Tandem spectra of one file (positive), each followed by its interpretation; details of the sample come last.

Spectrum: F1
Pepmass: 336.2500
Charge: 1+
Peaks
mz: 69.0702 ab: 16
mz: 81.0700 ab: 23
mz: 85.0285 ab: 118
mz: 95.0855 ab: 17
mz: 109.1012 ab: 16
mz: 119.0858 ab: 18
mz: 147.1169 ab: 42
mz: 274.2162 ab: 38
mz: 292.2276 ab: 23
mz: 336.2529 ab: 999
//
Tentative composition C20H34NO3+. (p = 0.76). Retention 203 s.
Annotated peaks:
69.0702 C5H9+
81.0700 C6H9+
85.0285 C4H5O2+
95.0855 C7H11+
109.1012 C8H13+
119.0858 C9H11+
147.1169 C11H15+
274.2162 C18H28NO+ (C2H6O2 lost)
292.2276 C18H30NO2+ (C2H4O lost)
336.2529 C20H34NO3+ precursor

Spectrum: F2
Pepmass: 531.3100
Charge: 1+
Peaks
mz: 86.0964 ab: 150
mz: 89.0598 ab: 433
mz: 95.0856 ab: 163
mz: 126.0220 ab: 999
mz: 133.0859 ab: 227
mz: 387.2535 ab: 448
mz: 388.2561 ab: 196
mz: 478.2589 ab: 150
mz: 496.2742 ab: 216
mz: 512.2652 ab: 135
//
Likely formula C26H43NO7S ([M+NH4]+, ion C26H47N2O7S+). (p = 0.89). Retention 203 s.
Candidates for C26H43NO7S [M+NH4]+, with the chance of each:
7-oxo-taurodeoxycholate, CC(CCC(=O)NCCS(=O)(=O)O)C1CCC2C3C(=O)CC4CC(O)CCC4(C)C3CC(O)C12C 0.09
CC(CCC(=O)NCCS(=O)(=O)O)C1CCC2C3C(=O)C(O)C4CC(O)CCC4(C)C3CCC12C (in silico) 0.05
other 0.86
Annotated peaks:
86.0964 C5H12N+
95.0856 C7H11+
126.0220 C2H8NO3S+
478.2589 C26H40NO5S+ (2 H2O + NH3 lost)
496.2742 C26H42NO6S+ (H2O + NH3 lost)

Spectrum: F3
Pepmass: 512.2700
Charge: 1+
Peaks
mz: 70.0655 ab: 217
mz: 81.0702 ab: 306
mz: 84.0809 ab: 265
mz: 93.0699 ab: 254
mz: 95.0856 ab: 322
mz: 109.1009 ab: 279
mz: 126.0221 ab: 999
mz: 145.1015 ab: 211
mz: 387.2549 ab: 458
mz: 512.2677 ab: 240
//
Likely formula C26H41NO7S ([M+H]+, ion C26H42NO7S+). (p = 0.88). Retention 204 s.
Annotated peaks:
70.0655 C4H8N+
81.0702 C6H9+
84.0809 C5H10N+
93.0699 C7H9+
95.0856 C7H11+
109.1009 C8H13+
126.0221 C2H8NO3S+
145.1015 C11H13+
512.2677 C26H42NO7S+ precursor

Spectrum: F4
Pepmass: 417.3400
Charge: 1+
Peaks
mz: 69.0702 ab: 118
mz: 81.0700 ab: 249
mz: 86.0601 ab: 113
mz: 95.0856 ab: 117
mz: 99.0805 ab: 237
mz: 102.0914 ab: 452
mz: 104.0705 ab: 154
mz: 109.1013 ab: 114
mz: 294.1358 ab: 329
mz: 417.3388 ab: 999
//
Small ions: 109.1013 C8H13+, 104.0705 C4H10NO2+, 95.0856 C7H11+, 86.0601 C4H8NO+, 81.0700 C6H9+, 69.0702 C5H9+. Formula: undetermined. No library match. Retention 204 s.

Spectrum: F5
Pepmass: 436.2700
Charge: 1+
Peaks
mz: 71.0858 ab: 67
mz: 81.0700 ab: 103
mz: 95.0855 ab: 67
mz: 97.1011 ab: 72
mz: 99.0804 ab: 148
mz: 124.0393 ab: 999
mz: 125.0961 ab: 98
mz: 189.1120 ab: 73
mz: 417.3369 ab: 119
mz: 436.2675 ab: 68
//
Tentative composition C24H38NO6+. This spectrum alone may not be enough to confirm it. (p = 0.58). Retention 204 s.
Annotated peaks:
71.0858 C5H11+
81.0700 C6H9+
95.0855 C7H11+
97.1011 C7H13+
99.0804 C6H11O+
125.0961 C8H13O+
189.1120 C9H17O4+
436.2675 C24H38NO6+ precursor

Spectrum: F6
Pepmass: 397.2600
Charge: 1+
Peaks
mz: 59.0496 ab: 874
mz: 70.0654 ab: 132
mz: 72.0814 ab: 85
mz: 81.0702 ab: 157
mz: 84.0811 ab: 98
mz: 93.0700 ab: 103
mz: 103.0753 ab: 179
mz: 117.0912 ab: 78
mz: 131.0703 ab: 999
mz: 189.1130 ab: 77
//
Small ions: 93.0700 C7H9+, 84.0811 C5H10N+, 81.0702 C6H9+, 72.0814 C4H10N+, 70.0654 C4H8N+, 59.0496 C3H7O+. Formula candidates: C23H33N4O2+, score 0.46. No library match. Retention 205 s.

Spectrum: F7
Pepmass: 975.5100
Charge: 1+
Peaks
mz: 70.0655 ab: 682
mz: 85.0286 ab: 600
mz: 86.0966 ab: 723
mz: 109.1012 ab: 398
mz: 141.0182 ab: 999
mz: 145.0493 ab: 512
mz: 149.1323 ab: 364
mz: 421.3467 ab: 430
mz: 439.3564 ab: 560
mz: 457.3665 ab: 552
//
Small ions: 149.1323 C11H17+, 109.1012 C8H13+, 86.0966 C5H12N+, 85.0286 C4H5O2+, 70.0655 C4H8N+. Formula: undetermined. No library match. Retention 205 s.

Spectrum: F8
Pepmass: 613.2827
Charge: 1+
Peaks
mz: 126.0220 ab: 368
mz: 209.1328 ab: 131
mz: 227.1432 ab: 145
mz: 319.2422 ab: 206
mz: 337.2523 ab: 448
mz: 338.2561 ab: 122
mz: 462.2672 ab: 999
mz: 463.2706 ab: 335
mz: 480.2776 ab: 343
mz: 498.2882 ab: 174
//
[M+NH4]+ of C26H45NO10S2; a weak lead is 3-Sulfocholyltaurine, CC(CCC(=O)NCCS(=O)(=O)O)C1CCC2C3C(O)CC4CC(OS(=O)(=O)O)CCC4(C)C3CC(O)C12C or something close to it. (p = 0.52). Retention 206 s.
Candidates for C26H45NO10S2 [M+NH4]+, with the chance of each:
3-Sulfocholyltaurine, CC(CCC(=O)NCCS(=O)(=O)O)C1CCC2C3C(O)CC4CC(OS(=O)(=O)O)CCC4(C)C3CC(O)C12C 0.28
CC(CCC(=O)NCCS(=O)(=O)O)C1CCC2C3C(OS(=O)(=O)O)CC4CC(O)CCC4(C)C3CC(O)C12C 0.14
CC(CCC(=O)NCCS(=O)(=O)O)C1CCC2C3C(O)CC4CC(O)CCC4(C)C3CC(OS(=O)(=O)O)C12C (in silico) 0.03
other 0.55
Annotated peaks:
126.0220 C2H8NO3S+
227.1432 C16H19O+
498.2882 C23H48NO6S2+

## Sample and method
Organism or sample type: Mus musculus
Instrument: Q Exactive
Study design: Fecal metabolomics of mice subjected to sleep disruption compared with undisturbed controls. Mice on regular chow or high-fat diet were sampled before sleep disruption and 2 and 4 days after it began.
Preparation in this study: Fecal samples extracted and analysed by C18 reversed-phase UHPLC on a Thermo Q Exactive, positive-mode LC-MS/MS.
Sample: strain: C57BL/6N; material: feces; treatment: control (no sleep disruption); latitude and longitude as deposited: 42.06 N, 87.67 W; method: C18 RP UHPLC, Q Exactive, positive mode; time: day 4 of sleep disruption; medium: regular chow diet
Data set: ONR MouseStudy
